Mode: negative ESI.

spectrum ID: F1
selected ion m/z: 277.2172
59.014  350 (C2H3O2-), 127.076  50 (C7H11O2-), 205.160  60 (C14H21O- (C4H8O lost)), 233.191  50 (C16H25O- (C2H4O lost)),
233.227  100, 259.205  70, 277.217  10000 (C18H29O2- precursor)
$$$$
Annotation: C18H29O2-; most likely C18H30O2 as [M-H]-. No structure assigned. Estimated probability 0.97. Energy setting: 27.5.

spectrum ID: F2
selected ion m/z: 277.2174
59.014  250 (C2H3O2-), 112.099  50, 205.161  50 (C14H21O- (C4H8O lost)), 233.226  70,
259.208  70 (C18H27O- (H2O lost)), 277.217  10000 (C18H29O2- precursor)
$$$$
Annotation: A weak lead: FA 18:3, C18H30O2, [M-H]-. Estimated probability 0.57. Energy setting: 27.5.

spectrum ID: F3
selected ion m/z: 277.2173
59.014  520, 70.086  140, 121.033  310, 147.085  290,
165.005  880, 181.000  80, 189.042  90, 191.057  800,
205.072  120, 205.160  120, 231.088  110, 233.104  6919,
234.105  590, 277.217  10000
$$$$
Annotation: Ion formula C18H29O2-; adduct and structure open. Energy setting: 27.5.

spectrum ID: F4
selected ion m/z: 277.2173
59.014  1050 (C2H3O2-), 71.014  70 (C3H3O2-), 83.050  60 (C5H7O-), 205.160  240 (C14H21O- (C4H8O lost)),
233.191  120 (C16H25O- (C2H4O lost)), 233.227  70 (C17H29- (CO2 lost)), 277.217  10000 (C18H29O2- precursor)
$$$$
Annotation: C18H29O2-; most likely C18H30O2 as [M-H]-. No structure assigned. Likely class: Fatty Acyls. Estimated probability 0.99. Energy setting: 27.5.

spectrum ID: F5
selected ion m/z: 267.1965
57.035  340 (C3H5O-), 59.014  370 (C2H3O2-), 69.035  100, 71.014  90,
95.050  200 (C6H7O-), 97.066  950 (C6H9O-), 99.082  140, 113.097  750 (C7H13O-),
125.061  270 (C7H9O2-), 143.071  3511 (C7H11O3-), 151.113  240 (C10H15O-), 249.186  3369 (C16H25O2- (H2O lost)),
250.189  170, 267.197  10000 (C16H27O3- precursor)
$$$$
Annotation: A weak lead: FA 16:2;O, C16H28O3, [M-H]-. Estimated probability 0.69. Energy setting: 27.5.

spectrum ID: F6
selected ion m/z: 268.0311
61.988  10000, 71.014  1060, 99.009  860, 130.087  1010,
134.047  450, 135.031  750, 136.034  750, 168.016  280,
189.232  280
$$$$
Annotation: Tentative formulas, best first: C7H10NO10- (score 0.83, explains 53%). Assuming C7H10NO10-: peaks explained: 134.047 C4H8NO4-, 99.009 C4H3O3-, 71.014 C3H3O2-. Energy setting: 27.5.

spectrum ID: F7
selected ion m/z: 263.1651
57.034  270 (C3H5O-), 59.014  1080 (C2H3O2-), 70.019  270, 83.050  230 (C5H7O-),
111.082  640 (C7H11O-), 121.066  330 (C8H9O-), 123.082  810 (C8H11O-), 125.061  350 (C7H9O2-),
137.097  770 (C9H13O-), 139.113  220 (C9H15O-), 165.129  760 (C11H17O- (C5H6O2 lost)), 219.175  1340 (C15H23O- (CO2 lost)),
245.156  370 (C16H21O2- (H2O lost)), 263.165  10000 (C16H23O3- precursor)
$$$$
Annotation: A weak lead: FA 16:4;O, C16H24O3, [M-H]-. Estimated probability 0.59. Energy setting: 27.5.

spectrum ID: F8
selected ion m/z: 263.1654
55.019  250, 59.014  1230 (C2H3O2-), 71.050  8071 (C4H7O-), 97.066  3010 (C6H9O-),
123.082  550 (C8H11O-), 135.118  680 (C10H15-), 147.118  270, 165.129  270,
179.108  340 (C11H15O2- (C5H8O lost)), 191.108  640 (C12H15O2- (C4H8O lost)), 207.139  370 (C13H19O2- (C3H4O lost)), 219.175  1570 (C15H23O- (CO2 lost)),
245.155  230, 263.165  10000 (C16H23O3- precursor)
$$$$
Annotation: A weak lead: FA 16:4;O, C16H24O3, [M-H]-. Estimated probability 0.76. Energy setting: 27.5.

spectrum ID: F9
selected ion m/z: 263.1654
57.035  280 (C3H5O-), 59.014  720 (C2H3O2-), 83.050  230 (C5H7O-), 95.050  370 (C6H7O-),
111.082  2620 (C7H11O-), 123.081  220 (C8H11O-), 125.097  180 (C8H13O-), 137.097  810 (C9H13O-),
149.097  730 (C10H13O-), 165.128  180 (C11H17O- (C5H6O2 lost)), 167.108  390 (C10H15O2- (C6H8O lost)), 219.175  1810 (C15H23O- (CO2 lost)),
245.155  320 (C16H21O2- (H2O lost)), 263.165  10000 (C16H23O3- precursor)
$$$$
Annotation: A weak lead: FA 16:4;O, C16H24O3, [M-H]-. Estimated probability 0.62. Energy setting: 27.5.

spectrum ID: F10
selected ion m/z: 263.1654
57.035  370 (C3H5O-), 59.014  880 (C2H3O2-), 95.050  740 (C6H7O-), 97.066  2170 (C6H9O-),
111.082  720 (C7H11O-), 113.097  260 (C7H13O-), 121.102  1440 (C9H13-), 147.082  520 (C10H11O-),
157.087  1070 (C8H13O3-), 165.128  450 (C11H17O- (C5H6O2 lost)), 169.088  350 (C9H13O3- (C7H10 lost)), 219.176  800 (C15H23O- (CO2 lost)),
245.154  420, 263.165  10000 (C16H23O3- precursor)
$$$$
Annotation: A weak lead: FA 16:4;O, C16H24O3, [M-H]-. Estimated probability 0.76. Energy setting: 27.5.

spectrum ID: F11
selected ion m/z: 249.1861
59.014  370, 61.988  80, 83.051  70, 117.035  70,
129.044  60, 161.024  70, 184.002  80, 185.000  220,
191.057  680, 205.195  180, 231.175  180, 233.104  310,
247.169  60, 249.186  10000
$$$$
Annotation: Ion formula C16H25O2-; adduct and structure open. Energy setting: 27.5.

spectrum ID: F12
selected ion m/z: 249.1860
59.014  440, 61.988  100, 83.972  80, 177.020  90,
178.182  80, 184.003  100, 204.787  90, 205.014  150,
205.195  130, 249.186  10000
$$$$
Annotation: Best ion formula, uncertain: C16H25O2-. Energy setting: 27.5.

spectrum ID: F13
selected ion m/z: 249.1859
59.014  390 (C2H3O2-), 205.196  170, 231.176  100 (C16H23O- (H2O lost)), 249.186  10000 (C16H25O2- precursor)
$$$$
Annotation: A weak lead: FA 16:3, C16H26O2, [M-H]-. Estimated probability 0.51. Energy setting: 27.5.

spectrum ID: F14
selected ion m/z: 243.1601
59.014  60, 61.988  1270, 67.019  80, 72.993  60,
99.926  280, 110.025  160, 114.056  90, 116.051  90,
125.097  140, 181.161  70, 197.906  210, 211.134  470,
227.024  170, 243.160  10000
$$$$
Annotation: Neutral losses: CH4O to 211.134. By mass alone: 125.097 C8H13O-, 116.051 C8H6N-, 67.019 C4H3O-. Energy setting: 27.5.

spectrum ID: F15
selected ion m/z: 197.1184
59.014  2390 (C2H3O2-), 121.030  500, 123.009  660, 126.905  630,
135.118  700 (C10H15- (CH2O3 lost)), 149.097  510 (C10H13O- (CH4O2 lost)), 160.842  1500, 162.839  3220,
166.999  450, 167.108  2710 (C10H15O2- (CH2O lost)), 169.123  870 (C10H17O2- (CO lost)), 179.108  2739 (C11H15O2- (H2O lost)),
182.022  1150, 197.118  10000 (C11H17O3- precursor)
$$$$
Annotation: Ion formula C11H17O3-; adduct and structure open. Estimated probability 1.00. Energy setting: 27.5.

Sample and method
Source given for the study: Raphanus sativus
Acquired on: Q Exactive
Title: Reference metabolome of Raphanus sativus, several tissues, redundant spectra removed
